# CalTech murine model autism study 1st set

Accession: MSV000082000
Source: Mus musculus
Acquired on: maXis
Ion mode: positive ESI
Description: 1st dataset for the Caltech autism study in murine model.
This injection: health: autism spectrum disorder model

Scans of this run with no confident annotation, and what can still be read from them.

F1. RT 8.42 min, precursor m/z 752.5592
86.0959 [6] C5H12N+
124.9991 [6] C2H6O4P+
146.9815 [12]
175.1458 [5]
184.0740 [100] C5H15NO4P+
361.2751 [5] C23H37O3+
364.2640 [9] C25H34NO+
389.3070 [8] C25H41O3+
571.4804 [6]
611.5449 [12]
749.5317 [4]
750.5363 [11]
750.5782 [4]
752.5560 [27] C43H79NO7P+ precursor
Annotation: Ion formula probably C43H79NO7P+. Likely class: Glycerophospholipids. Confidence 0.83.

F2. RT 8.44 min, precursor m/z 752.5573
146.9808 [8]
184.0735 [100] C5H15NO4P+
185.0781 [5]
363.2871 [6]
364.2576 [6]
389.3010 [11]
390.2744 [8]
571.4651 [5]
571.4913 [5]
609.5150 [5]
611.5402 [9] C41H71O3+
695.4647 [5]
750.5331 [9]
752.5599 [20] C43H79NO7P+ precursor
Annotation: Ion formula probably C43H79NO7P+. Confidence 0.84.

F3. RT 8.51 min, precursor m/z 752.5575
95.0851 [3]
184.0723 [100] C9H12O4+•
361.2710 [7]
363.2901 [4]
389.3099 [10] C28H39N+•
390.3105 [4]
571.4728 [10] C37H63O4+
611.5501 [5]
612.5384 [4]
695.4575 [3]
698.4865 [3]
749.5212 [3]
750.5610 [6]
752.5663 [18] C43H79NO7P+ precursor
Annotation: Ion formula probably C43H79NO7P+. Confidence 0.80.

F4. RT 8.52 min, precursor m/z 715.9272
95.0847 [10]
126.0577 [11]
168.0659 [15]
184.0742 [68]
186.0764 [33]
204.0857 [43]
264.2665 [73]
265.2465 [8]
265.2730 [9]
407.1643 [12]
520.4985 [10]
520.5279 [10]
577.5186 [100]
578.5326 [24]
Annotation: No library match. Formula: undetermined. Low-mass fragments fit 95.0847 C7H11+.

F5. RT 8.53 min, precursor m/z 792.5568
124.9978 [9]
145.1062 [5]
146.9837 [4]
184.0732 [100] C5H15NO4P+
185.0767 [17]
186.0770 [11]
651.5296 [24]
652.5386 [9]
653.5490 [18] C43H73O4+
654.5648 [6]
788.6070 [15]
789.6121 [11]
790.5508 [21]
792.5557 [23]
Annotation: The ion is C45H79NO8P+. This scan alone may not settle the call. Confidence 0.93.

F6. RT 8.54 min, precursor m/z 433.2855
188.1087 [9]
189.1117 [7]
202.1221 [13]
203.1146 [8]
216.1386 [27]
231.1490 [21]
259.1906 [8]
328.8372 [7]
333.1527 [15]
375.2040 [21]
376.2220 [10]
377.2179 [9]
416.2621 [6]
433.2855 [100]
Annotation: Ion formula probably C28H37N2O2+. This scan alone may not settle the call.

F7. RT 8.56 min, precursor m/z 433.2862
133.1085 [8]
187.0987 [9] C12H13NO+•
188.1057 [13]
202.1183 [11]
216.1395 [58] C14H18NO+
231.1484 [38] C14H19N2O+
333.1668 [14]
346.1649 [7]
362.2030 [8]
375.2063 [22] C24H27N2O2+
377.2149 [21]
389.2219 [7] C25H29N2O2+
417.2533 [10] C27H33N2O2+
433.2842 [100] C28H37N2O2+ precursor
Annotation: [M+H]+ of C28H36N2O2, probably CCOc1ccc2c(c1)C(C)=CC(C)(C)N2c1cc(OCC)cc2c1NC(C)(C)C=C2C. Confidence 0.70.
Ranked candidates for C28H36N2O2 [M+H]+: 0.70 CCOc1ccc2c(c1)C(C)=CC(C)(C)N2c1cc(OCC)cc2c1NC(C)(C)C=C2C | 0.30 not listed

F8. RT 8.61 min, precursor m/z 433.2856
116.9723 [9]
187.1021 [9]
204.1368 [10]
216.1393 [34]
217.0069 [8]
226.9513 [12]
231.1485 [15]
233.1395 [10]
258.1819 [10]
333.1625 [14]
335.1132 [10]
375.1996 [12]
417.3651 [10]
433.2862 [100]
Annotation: Ion formula probably C28H37N2O2+. This scan alone may not settle the call.
